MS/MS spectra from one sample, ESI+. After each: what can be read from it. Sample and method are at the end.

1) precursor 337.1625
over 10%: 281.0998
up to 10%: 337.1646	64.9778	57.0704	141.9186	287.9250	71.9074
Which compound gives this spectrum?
C16H26NaO6+; most likely C16H26O6 as [M+Na]+. No structure assigned. A better scan would help confirm this. (p = 0.72). Retention time: 4.6 min.
Peaks: m/z 281.0998 C12H18NaO6+ (C4H8 lost) | m/z 337.1646 C16H26NaO6+ precursor

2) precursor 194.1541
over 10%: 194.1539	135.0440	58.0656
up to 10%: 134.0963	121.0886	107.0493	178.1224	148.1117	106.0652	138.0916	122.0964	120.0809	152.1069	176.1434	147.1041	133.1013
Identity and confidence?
Best ion formula, uncertain: C12H20NO+. Retention time: 4.6 min.

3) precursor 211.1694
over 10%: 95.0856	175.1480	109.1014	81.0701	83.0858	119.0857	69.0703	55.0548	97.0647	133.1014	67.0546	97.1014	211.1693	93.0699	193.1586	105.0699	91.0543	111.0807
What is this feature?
Likely the lipid FA 13:1;O (C13H24O3, [M+H-H2O]+). (p = 0.74). Retention time: 4.7 min.
Peaks: m/z 55.0548 C4H7+ | m/z 67.0546 C5H7+ | m/z 69.0703 C5H9+ | m/z 81.0701 C6H9+ | m/z 83.0858 C6H11+ | m/z 91.0543 C7H7+ | m/z 93.0699 C7H9+ | m/z 95.0856 C7H11+ | m/z 97.0647 C6H9O+ | m/z 97.1014 C7H13+ | m/z 105.0699 C8H9+ | m/z 109.1014 C8H13+ | m/z 111.0807 C7H11O+ | m/z 133.1014 C10H13+ (C3H10O2 lost) | m/z 175.1480 C13H19+ (2 H2O lost) | m/z 193.1586 C13H21O+ (H2O lost) | m/z 211.1693 C13H23O2+ precursor

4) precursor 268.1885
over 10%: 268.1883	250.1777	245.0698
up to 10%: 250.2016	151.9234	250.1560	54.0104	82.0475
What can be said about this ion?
Best ion formula, uncertain: C13H27NNaO3+. A better scan would help confirm this. (p = 0.86). Retention time: 4.7 min.
Peaks: m/z 250.1777 C13H25NNaO2+ (H2O lost) | m/z 268.1883 C13H27NNaO3+ precursor

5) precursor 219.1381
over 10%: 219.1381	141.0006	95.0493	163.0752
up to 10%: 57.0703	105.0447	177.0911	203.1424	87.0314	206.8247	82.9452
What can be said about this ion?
C14H19O2+; most likely C14H18O2 as [M+H]+. No structure assigned. A better scan would help confirm this. (p = 0.76). Retention time: 4.8 min.
Candidates for C14H18O2 [M+H]+, with the chance of each: 2'-methylspiro[3,4-dihydrochromene-2,1'-cyclopentane]-4-ol, CC1CCCC12CC(O)c1ccccc1O2 0.08 | spiro[3,4-dihydrochromene-2,1'-cyclohexane]-4-ol, OC1CC2(CCCCC2)Oc2ccccc21 0.04 | 3'-methylspiro[3,4-dihydrochromene-2,1'-cyclopentane]-4-ol, CC1CCC2(C1)CC(O)c1ccccc1O2 0.04 | none of these 0.84
Peaks: m/z 57.0703 C4H9+ | m/z 95.0493 C6H7O+ | m/z 163.0752 C10H11O2+ (C4H8 lost) | m/z 177.0911 C11H13O2+ (C3H6 lost) | m/z 219.1381 C14H19O2+ precursor

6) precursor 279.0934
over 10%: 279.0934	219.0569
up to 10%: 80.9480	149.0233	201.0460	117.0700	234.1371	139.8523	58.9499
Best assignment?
Best ion formula, uncertain: C18H16OP+. Retention time: 4.8 min.

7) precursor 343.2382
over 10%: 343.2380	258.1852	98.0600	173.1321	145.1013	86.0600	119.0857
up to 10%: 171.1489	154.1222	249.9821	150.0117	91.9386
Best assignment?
Best ion formula, uncertain: C21H31N2O2+. A better scan would help confirm this. (p = 0.71). Retention time: 4.9 min.
Peaks: m/z 86.0600 C4H8NO+ | m/z 98.0600 C5H8NO+ | m/z 119.0857 C9H11+ | m/z 145.1013 C11H13+ | m/z 154.1222 C9H16NO+ | m/z 171.1489 C9H19N2O+ | m/z 173.1321 C13H17+ | m/z 258.1852 C17H24NO+ (C4H7NO lost) | m/z 343.2380 C21H31N2O2+ precursor

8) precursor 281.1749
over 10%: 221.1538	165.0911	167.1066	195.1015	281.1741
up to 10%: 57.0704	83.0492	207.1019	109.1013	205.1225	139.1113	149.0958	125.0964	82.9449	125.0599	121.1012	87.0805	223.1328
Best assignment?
C16H25O4+; most likely C16H24O4 as [M+H]+. No structure assigned. (p = 0.82). Retention time: 4.9 min.
Peaks: m/z 57.0704 C4H9+ | m/z 83.0492 C5H7O+ | m/z 109.1013 C8H13+ | m/z 165.0911 C10H13O2+ | m/z 167.1066 C10H15O2+ | m/z 195.1015 C11H15O3+ (C5H10O lost) | m/z 205.1225 C13H17O2+ (C3H8O2 lost) | m/z 207.1019 C12H15O3+ (C4H10O lost) | m/z 221.1538 C14H21O2+ (C2H4O2 lost) | m/z 281.1741 C16H25O4+ precursor

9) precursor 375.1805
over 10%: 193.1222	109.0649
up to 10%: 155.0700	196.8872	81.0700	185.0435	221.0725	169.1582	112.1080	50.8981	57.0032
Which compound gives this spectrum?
Best ion formula, uncertain: C21H27O6+. (p = 0.65). Retention time: 5.0 min.
Peaks: m/z 81.0700 C6H9+ | m/z 109.0649 C7H9O+ | m/z 155.0700 C8H11O3+ | m/z 169.1582 C11H21O+ | m/z 185.0435 C8H9O5+ | m/z 193.1222 C12H17O2+

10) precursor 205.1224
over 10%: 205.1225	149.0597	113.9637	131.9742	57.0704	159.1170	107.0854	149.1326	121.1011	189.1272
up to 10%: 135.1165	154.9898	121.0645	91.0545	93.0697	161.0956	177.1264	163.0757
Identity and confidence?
C13H17O2+; most likely C13H16O2 as [M+H]+. No structure assigned. (p = 0.72). Retention time: 5.0 min.
Peaks: m/z 57.0704 C4H9+ | m/z 91.0545 C7H7+ | m/z 93.0697 C7H9+ | m/z 107.0854 C8H11+ (C5H6O2 lost) | m/z 121.0645 C8H9O+ (C5H8O lost) | m/z 121.1011 C9H13+ (C4H4O2 lost) | m/z 135.1165 C10H15+ (C3H2O2 lost) | m/z 149.0597 C9H9O2+ (C4H8 lost) | m/z 149.1326 C11H17+ (C2O2 lost) | m/z 159.1170 C12H15+ (CH2O2 lost) | m/z 161.0956 C11H13O+ (C2H4O lost) | m/z 177.1264 C12H17O+ (CO lost) | m/z 205.1225 C13H17O2+ precursor

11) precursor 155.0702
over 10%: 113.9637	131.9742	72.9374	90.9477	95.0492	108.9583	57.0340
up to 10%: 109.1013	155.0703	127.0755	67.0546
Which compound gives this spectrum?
The ion is C8H11O3+. Some main peaks are unassigned, so the spectrum may be mixed. Retention time: 5.0 min.

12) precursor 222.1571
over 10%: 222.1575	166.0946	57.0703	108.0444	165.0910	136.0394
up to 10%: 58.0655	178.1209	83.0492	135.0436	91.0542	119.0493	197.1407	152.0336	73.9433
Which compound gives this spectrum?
The ion is C14H21O2+. The selected precursor is its M+1 isotope peak. Retention time: 5.0 min.

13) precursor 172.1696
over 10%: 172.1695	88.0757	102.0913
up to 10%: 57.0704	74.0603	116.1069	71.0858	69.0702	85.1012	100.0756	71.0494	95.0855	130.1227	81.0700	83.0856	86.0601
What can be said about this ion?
[M+H]+ of C10H21NO, probably Decanamide, CCCCCCCCCC(N)=O. (p = 0.74). Retention time: 5.1 min.
Candidates for C10H21NO [M+H]+, with the chance of each: Decanamide, CCCCCCCCCC(N)=O 0.74 | none of these 0.26
Peaks: m/z 57.0704 C4H9+ | m/z 69.0702 C5H9+ | m/z 71.0858 C5H11+ | m/z 74.0603 C3H8NO+ (C7H14 lost) | m/z 85.1012 C6H13+ (C4H9NO lost) | m/z 88.0757 C4H10NO+ (C6H12 lost) | m/z 100.0756 C5H10NO+ (C5H12 lost) | m/z 102.0913 C5H12NO+ (C5H10 lost) | m/z 116.1069 C6H14NO+ (C4H8 lost) | m/z 172.1695 C10H22NO+ precursor

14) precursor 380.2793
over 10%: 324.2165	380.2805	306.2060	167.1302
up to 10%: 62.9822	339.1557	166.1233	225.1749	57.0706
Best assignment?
C22H38NO4+; most likely C22H37NO4 as [M+H]+. No structure assigned. (p = 0.72). Retention time: 5.1 min.
Peaks: m/z 57.0706 C4H9+ | m/z 166.1233 C10H16NO+ | m/z 306.2060 C18H28NO3+ (C4H10O lost) | m/z 324.2165 C18H30NO4+ (C4H8 lost) | m/z 380.2805 C22H38NO4+ precursor

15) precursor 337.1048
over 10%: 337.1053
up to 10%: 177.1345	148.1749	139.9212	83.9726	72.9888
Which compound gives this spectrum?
Best ion formula, uncertain: C18H18NaO5+. A better scan would help confirm this. Retention time: 5.1 min.

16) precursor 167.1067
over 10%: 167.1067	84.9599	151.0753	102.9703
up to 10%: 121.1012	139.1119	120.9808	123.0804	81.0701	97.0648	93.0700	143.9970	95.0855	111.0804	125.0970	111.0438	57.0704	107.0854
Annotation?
The ion is C10H15O2+. Retention time: 5.1 min.

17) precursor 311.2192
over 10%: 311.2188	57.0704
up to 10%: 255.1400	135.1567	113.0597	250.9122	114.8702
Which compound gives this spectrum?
Best ion formula, uncertain: C16H32NaO4+. Another ion of the same compound would help confirm this. Retention time: 5.1 min.

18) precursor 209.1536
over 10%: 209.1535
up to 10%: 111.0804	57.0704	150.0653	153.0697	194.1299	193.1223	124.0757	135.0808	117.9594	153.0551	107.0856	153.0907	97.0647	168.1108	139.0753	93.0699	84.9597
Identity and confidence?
C13H21O2+; most likely C13H20O2 as [M+H]+. No structure assigned. (p = 0.88). Retention time: 5.1 min.
Peaks: m/z 57.0704 C4H9+ | m/z 93.0699 C7H9+ | m/z 97.0647 C6H9O+ | m/z 107.0856 C8H11+ | m/z 111.0804 C7H11O+ (C6H10O lost) | m/z 135.0808 C9H11O+ (C4H10O lost) | m/z 139.0753 C8H11O2+ (C5H10 lost) | m/z 153.0907 C9H13O2+ (C4H8 lost) | m/z 193.1223 C12H17O2+ (CH4 lost) | m/z 194.1299 C12H18O2+• | m/z 209.1535 C13H21O2+ precursor

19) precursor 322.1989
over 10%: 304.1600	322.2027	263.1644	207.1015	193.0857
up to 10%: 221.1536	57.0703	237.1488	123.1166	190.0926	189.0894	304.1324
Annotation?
Best ion formula, uncertain: C16H29NNaO4+. Another ion of the same compound would help confirm this. Retention time: 5.1 min.

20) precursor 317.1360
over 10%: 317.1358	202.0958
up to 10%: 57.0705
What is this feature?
Best ion formula, uncertain: C16H22NaO5+. Another ion of the same compound would help confirm this. (p = 0.85). Retention time: 5.2 min.
Peaks: m/z 57.0705 C4H9+ | m/z 202.0958 C11H15NaO2+• | m/z 317.1358 C16H22NaO5+ precursor

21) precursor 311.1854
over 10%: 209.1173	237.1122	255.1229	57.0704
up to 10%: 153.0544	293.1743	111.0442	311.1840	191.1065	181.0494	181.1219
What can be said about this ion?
C17H27O5+; most likely C17H26O5 as [M+H]+. No structure assigned. (p = 0.83). Retention time: 5.2 min.
Peaks: m/z 57.0704 C4H9+ | m/z 111.0442 C6H7O2+ | m/z 153.0544 C8H9O3+ | m/z 209.1173 C12H17O3+ | m/z 237.1122 C13H17O4+ (C4H10O lost) | m/z 255.1229 C13H19O5+ (C4H8 lost) | m/z 293.1743 C17H25O4+ (H2O lost) | m/z 311.1840 C17H27O5+ precursor

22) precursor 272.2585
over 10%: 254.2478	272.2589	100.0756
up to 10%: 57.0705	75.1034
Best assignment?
C16H34NO2+; most likely C16H33NO2 as [M+H]+. No structure assigned. (p = 0.88). Retention time: 5.2 min.
Peaks: m/z 100.0756 C5H10NO+ | m/z 254.2478 C16H32NO+ (H2O lost) | m/z 272.2589 C16H34NO2+ precursor

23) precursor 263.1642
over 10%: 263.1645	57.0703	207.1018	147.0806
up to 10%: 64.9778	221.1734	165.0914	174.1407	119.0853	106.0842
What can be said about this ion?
C16H23O3+; most likely C16H22O3 as [M+H]+. No structure assigned. (p = 0.90). Retention time: 5.4 min.
Peaks: m/z 57.0703 C4H9+ | m/z 119.0853 C9H11+ | m/z 147.0806 C10H11O+ | m/z 165.0914 C10H13O2+ (C6H10O lost) | m/z 174.1407 C13H18+• | m/z 207.1018 C12H15O3+ (C4H8 lost) | m/z 263.1645 C16H23O3+ precursor

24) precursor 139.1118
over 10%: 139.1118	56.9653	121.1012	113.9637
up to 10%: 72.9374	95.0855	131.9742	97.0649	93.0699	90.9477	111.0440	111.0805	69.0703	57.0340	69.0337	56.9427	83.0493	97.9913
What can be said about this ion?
The ion is C9H15O+. Retention time: 5.4 min.

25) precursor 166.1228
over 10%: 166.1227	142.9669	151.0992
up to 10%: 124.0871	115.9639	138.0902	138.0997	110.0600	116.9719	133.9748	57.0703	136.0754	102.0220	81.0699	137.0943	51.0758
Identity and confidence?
Best ion formula, uncertain: C10H16NO+. Retention time: 5.4 min.

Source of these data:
Source given for the study: environmental samples
Instrument: Q Exactive
Method: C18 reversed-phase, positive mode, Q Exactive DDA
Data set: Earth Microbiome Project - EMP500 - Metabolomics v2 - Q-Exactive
